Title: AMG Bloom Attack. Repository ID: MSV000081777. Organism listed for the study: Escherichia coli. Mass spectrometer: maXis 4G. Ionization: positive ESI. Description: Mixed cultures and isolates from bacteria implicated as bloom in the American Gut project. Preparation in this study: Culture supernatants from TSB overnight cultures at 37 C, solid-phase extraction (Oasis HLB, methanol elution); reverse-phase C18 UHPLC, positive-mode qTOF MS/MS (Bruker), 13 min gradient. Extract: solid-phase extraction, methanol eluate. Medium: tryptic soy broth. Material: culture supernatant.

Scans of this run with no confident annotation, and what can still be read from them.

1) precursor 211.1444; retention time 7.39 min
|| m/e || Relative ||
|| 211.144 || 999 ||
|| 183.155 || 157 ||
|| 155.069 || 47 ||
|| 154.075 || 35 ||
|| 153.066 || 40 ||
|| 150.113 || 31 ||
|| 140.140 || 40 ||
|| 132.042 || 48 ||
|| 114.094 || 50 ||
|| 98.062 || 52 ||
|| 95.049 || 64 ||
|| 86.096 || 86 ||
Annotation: Likely formula C11H18N2O2 ([M+H]+, ion C11H19N2O2+).

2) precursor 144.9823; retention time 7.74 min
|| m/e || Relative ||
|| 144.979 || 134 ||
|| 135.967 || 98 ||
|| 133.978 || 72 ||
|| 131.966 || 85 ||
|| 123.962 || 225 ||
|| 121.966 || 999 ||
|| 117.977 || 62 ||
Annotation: Likely inorganic or metal-containing ion. (p = 0.80)

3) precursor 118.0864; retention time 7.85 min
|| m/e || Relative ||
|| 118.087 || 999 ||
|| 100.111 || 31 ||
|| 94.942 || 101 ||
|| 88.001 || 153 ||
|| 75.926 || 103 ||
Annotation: Ion formula C5H12NO2+; adduct and structure open.

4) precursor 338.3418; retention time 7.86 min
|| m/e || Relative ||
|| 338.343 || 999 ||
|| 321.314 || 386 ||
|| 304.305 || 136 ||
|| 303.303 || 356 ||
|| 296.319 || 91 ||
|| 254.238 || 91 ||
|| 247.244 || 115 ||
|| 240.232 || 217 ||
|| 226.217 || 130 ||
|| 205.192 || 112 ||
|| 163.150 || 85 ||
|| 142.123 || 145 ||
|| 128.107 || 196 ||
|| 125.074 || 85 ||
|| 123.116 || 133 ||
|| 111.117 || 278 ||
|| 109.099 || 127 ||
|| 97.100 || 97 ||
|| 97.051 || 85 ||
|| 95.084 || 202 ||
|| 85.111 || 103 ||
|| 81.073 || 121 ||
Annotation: Likely formula C22H43NO ([M+H]+, ion C22H44NO+). (p = 0.90).
Assigned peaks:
95.084 = C7H11+
97.100 = C7H13+
111.117 = C8H15+
123.116 = C9H15+
128.107 = C7H14NO+
142.123 = C8H16NO+
226.217 = C14H28NO+
240.232 = C15H30NO+ (loss of C7H14)
303.303 = C22H39+ (loss of H2O + NH3)
321.314 = C22H41O+ (loss of NH3)
338.343 = precursor

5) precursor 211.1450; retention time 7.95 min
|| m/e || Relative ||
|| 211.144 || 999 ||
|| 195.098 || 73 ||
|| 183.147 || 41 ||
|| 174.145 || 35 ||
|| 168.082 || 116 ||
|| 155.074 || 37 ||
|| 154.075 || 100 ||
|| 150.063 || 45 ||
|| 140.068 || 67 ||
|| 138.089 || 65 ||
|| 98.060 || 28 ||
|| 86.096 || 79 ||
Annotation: Ion formula C11H19N2O2+; adduct and structure open. This scan alone may not settle the call.

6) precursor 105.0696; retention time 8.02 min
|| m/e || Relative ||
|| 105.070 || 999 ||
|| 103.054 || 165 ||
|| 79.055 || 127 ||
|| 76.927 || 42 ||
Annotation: Ion formula C8H9+; adduct and structure open.

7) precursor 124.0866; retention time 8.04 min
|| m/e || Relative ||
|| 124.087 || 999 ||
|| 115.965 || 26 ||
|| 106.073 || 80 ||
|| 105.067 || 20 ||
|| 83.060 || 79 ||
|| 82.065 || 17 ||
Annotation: Ion formula C6H10N3+; adduct and structure open.

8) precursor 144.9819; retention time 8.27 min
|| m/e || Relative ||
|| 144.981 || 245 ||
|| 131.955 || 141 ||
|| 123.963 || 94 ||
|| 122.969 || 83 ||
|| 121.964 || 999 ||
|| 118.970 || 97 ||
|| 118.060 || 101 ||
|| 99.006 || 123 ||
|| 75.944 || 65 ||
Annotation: Ion formula probably C5H2N2NaS+. This scan alone may not settle the call. Much of the strong signal is not assigned to this ion.

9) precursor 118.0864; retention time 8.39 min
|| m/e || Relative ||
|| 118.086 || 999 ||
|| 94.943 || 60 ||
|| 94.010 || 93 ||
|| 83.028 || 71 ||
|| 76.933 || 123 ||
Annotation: Ion formula probably C5H12NO2+.

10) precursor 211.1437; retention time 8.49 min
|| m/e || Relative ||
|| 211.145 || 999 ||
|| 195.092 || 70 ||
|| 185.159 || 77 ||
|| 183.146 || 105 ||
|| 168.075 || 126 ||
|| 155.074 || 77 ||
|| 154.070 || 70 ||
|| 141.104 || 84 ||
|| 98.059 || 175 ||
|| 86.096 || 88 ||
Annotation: Ion formula probably C11H19N2O2+.

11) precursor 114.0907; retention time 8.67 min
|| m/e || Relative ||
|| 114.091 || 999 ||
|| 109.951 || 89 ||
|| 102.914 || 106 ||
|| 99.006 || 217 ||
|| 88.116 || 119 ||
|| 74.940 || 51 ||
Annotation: Ion formula probably C6H12NO+.

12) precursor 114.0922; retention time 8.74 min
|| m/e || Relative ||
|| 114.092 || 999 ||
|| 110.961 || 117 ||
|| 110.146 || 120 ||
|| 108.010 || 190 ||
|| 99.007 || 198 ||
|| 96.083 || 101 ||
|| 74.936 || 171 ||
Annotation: Ion formula C6H12NO+; adduct and structure open. This scan alone may not settle the call.

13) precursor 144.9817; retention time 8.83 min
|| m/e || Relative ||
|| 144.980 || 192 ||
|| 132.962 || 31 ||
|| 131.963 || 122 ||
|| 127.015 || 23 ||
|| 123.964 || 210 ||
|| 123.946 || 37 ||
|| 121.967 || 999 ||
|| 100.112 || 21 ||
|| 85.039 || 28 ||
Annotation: Likely inorganic or metal-containing ion. (p = 0.80)

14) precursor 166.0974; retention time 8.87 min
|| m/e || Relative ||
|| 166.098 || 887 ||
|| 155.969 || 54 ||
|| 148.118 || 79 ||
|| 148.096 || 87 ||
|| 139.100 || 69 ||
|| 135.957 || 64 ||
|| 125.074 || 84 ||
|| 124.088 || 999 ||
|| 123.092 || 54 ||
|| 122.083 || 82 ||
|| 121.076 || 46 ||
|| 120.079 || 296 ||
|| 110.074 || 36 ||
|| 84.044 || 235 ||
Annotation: Likely formula C8H11N3O ([M+H]+, ion C8H12N3O+).

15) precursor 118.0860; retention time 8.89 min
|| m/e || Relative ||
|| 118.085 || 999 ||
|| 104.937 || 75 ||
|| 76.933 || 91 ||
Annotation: Ion formula probably C5H12NO2+. This scan alone may not settle the call.
